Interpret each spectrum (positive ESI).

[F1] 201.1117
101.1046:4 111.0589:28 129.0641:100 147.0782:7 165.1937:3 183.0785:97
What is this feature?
Ion formula probably C10H17O4+. A better scan would help confirm this. Much of the strong signal is not assigned to this ion. Retention time: 420 s.

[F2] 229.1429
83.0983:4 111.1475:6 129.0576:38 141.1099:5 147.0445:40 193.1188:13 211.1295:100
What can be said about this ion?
Ion formula probably C12H21O4+. Retention time: 421 s.

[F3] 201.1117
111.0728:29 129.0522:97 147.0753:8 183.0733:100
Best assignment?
Ion formula probably C10H17O4+. A better scan would help confirm this. Much of the strong signal is not assigned to this ion. Retention time: 421 s.

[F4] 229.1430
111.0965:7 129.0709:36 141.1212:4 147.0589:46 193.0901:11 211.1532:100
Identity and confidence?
Composition C12H21O4+; not identified further. A better scan would help confirm this. Much of the strong signal is not assigned to this ion. Retention time: 422 s.

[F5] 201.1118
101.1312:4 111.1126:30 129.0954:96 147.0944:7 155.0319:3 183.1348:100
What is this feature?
Ion formula probably C10H17O4+. A better scan would help confirm this. Much of the strong signal is not assigned to this ion. Retention time: 423 s.

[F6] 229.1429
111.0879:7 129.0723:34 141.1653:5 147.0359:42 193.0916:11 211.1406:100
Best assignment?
Composition C12H21O4+; not identified further. A better scan would help confirm this. Much of the strong signal is not assigned to this ion. Retention time: 424 s.

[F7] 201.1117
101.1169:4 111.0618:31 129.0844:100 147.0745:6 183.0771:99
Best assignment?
Ion formula probably C10H17O4+. A better scan would help confirm this. Much of the strong signal is not assigned to this ion. Retention time: 424 s.

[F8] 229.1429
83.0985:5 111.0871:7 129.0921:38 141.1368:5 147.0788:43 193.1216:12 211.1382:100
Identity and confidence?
Ion formula probably C12H21O4+. Much of the strong signal is not assigned to this ion. Retention time: 425 s.

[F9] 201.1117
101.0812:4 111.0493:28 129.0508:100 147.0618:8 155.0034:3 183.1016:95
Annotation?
Ion formula probably C10H17O4+. A better scan would help confirm this. Much of the strong signal is not assigned to this ion. Retention time: 425 s.

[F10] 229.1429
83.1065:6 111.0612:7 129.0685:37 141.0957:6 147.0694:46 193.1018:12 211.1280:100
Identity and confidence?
Ion C12H21O4+, likely [M+H]+ of C12H20O4; structure open. Much of the strong signal is not assigned to this ion. Retention time: 426 s.

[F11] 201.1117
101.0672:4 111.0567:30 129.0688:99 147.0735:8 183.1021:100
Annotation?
Ion formula probably C10H17O4+. A better scan would help confirm this. Retention time: 426 s.
Peak assignments: m/z 129.0688 C10H9+ loss of H8O4; m/z 183.1021 C10H15O3+ loss of H2O

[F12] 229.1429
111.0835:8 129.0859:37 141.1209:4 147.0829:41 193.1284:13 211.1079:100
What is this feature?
Ion formula probably C12H21O4+. A better scan would help confirm this. Much of the strong signal is not assigned to this ion. Retention time: 427 s.

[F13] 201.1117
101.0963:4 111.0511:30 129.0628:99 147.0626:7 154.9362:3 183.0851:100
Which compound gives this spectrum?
Ion formula probably C10H17O4+. A better scan would help confirm this. Much of the strong signal is not assigned to this ion. Retention time: 427 s.

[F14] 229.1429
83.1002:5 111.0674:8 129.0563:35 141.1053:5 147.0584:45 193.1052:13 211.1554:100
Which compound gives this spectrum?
Ion formula probably C12H21O4+. A better scan would help confirm this. Much of the strong signal is not assigned to this ion. Retention time: 428 s.

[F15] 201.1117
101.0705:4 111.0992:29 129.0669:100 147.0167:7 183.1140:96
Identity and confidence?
Ion formula probably C10H17O4+. A better scan would help confirm this. Much of the strong signal is not assigned to this ion. Retention time: 429 s.

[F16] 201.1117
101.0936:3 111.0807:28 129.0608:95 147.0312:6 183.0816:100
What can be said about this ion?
Ion formula probably C10H17O4+. A better scan would help confirm this. Much of the strong signal is not assigned to this ion. Retention time: 430 s.

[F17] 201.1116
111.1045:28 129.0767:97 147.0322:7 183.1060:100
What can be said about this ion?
Ion formula probably C10H17O4+. A better scan would help confirm this. Much of the strong signal is not assigned to this ion. Retention time: 431 s.

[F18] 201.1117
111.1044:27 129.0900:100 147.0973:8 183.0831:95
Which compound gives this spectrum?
Ion formula probably C10H17O4+. A better scan would help confirm this. Much of the strong signal is not assigned to this ion. Retention time: 432 s.

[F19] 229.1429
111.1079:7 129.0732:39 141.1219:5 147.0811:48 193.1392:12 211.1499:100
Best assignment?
Ion formula probably C12H21O4+. A better scan would help confirm this. Much of the strong signal is not assigned to this ion. Retention time: 433 s.

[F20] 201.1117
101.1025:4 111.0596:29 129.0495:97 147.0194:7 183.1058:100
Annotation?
Ion formula probably C10H17O4+. A better scan would help confirm this. Much of the strong signal is not assigned to this ion. Retention time: 433 s.

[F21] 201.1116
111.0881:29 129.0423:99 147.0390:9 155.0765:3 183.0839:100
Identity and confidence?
Ion formula probably C10H17O4+. A better scan would help confirm this. Much of the strong signal is not assigned to this ion. Retention time: 436 s.

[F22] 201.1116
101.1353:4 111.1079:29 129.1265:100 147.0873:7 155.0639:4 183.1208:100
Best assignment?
Ion formula probably C10H17O4+. A better scan would help confirm this. Much of the strong signal is not assigned to this ion. Retention time: 440 s.

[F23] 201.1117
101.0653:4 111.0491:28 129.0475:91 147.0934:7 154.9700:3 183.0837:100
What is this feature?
Ion formula probably C10H17O4+. A better scan would help confirm this. Much of the strong signal is not assigned to this ion. Retention time: 442 s.

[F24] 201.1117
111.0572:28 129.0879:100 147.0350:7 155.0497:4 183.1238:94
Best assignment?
Ion formula probably C10H17O4+. A better scan would help confirm this. Much of the strong signal is not assigned to this ion. Retention time: 443 s.

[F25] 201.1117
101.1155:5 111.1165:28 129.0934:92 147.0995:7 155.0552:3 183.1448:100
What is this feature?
Ion formula probably C10H17O4+. A better scan would help confirm this. Much of the strong signal is not assigned to this ion. Retention time: 444 s.

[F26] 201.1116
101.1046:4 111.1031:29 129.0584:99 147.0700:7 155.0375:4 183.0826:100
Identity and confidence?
Ion formula probably C10H17O4+. A better scan would help confirm this. Much of the strong signal is not assigned to this ion. Retention time: 445 s.

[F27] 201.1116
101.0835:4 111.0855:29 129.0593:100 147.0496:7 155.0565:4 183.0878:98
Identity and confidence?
Ion formula probably C10H17O4+. A better scan would help confirm this. Much of the strong signal is not assigned to this ion. Retention time: 446 s.

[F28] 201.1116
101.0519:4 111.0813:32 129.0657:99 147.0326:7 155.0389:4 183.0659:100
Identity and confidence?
Ion formula probably C10H17O4+. A better scan would help confirm this. Much of the strong signal is not assigned to this ion. Retention time: 447 s.

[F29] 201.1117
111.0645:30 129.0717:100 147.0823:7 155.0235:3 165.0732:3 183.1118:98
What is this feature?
Ion formula probably C10H17O4+. A better scan would help confirm this. Much of the strong signal is not assigned to this ion. Retention time: 448 s.

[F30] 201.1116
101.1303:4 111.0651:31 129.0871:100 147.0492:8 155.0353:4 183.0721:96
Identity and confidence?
Ion formula probably C10H17O4+. A better scan would help confirm this. Much of the strong signal is not assigned to this ion. Retention time: 450 s.

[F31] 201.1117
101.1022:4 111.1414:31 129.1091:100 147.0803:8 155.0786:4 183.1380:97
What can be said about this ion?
Ion formula probably C10H17O4+. A better scan would help confirm this. Much of the strong signal is not assigned to this ion. Retention time: 451 s.

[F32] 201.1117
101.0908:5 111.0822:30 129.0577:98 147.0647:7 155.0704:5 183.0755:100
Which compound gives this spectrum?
Ion formula probably C10H17O4+. A better scan would help confirm this. Much of the strong signal is not assigned to this ion. Retention time: 452 s.

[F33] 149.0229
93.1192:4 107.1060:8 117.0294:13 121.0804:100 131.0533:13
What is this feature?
Ion formula probably C8H5O3+. A better scan would help confirm this. Much of the strong signal is not assigned to this ion. Retention time: 452 s.

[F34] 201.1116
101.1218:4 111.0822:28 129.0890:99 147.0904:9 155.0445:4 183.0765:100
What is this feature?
Ion formula probably C10H17O4+. A better scan would help confirm this. Much of the strong signal is not assigned to this ion. Retention time: 453 s.

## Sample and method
Species: Homo sapiens
MS platform: LTQ Orbitrap Velos (Thermo Scientific)
Study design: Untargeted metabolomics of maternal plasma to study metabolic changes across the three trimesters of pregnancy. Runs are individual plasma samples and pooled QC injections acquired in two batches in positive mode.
Sample metadata: material: maternal plasma
Project: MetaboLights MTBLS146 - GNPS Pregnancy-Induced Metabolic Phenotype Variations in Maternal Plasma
